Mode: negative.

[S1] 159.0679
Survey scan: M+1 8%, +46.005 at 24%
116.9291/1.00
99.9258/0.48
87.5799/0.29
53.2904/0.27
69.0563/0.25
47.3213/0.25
Likely inorganic or metal-containing ion. This scan alone may not settle the call. Observed at 18.9 min. CE 77.

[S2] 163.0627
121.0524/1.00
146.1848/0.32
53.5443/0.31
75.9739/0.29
Ion C7H7N4O-, likely [M-H]- of C7H8N4O; structure open. Observed at 18.9 min. CE 77.
Peaks:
- 121.0524: C5H5N4-

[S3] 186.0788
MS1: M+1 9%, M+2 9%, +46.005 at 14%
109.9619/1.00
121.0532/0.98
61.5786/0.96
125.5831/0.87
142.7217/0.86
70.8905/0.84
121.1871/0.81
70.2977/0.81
Ion formula probably C9H8N5-. Some main peaks are unassigned, so the spectrum may be mixed. Observed at 18.9 min. CE 77.

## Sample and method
Source: Escherichia coli
Instrument: Thermo Orbitrap Exploris 240
Sample metadata: material: bacterial cell pellet; strain: clinical isolate; time: 0 h; dose: 4x MIC
Dataset: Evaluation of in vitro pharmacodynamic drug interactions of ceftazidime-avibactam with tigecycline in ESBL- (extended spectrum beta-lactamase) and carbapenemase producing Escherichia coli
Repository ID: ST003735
